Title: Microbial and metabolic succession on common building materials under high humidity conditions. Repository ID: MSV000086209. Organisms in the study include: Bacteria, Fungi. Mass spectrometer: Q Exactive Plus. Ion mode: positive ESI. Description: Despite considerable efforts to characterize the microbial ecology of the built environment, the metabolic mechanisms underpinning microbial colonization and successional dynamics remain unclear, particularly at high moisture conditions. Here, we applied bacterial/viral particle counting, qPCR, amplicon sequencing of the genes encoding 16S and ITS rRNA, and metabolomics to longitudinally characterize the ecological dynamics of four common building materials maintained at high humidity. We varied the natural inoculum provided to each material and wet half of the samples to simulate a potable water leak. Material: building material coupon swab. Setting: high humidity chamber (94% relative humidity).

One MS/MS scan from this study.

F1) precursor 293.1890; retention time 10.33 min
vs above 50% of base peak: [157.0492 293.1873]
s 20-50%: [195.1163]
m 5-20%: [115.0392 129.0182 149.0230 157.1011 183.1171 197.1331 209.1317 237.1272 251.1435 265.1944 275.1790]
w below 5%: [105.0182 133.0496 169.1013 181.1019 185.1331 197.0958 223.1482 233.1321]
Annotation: Tentative composition C21H25O+. Much of the strong signal is not assigned to this ion.
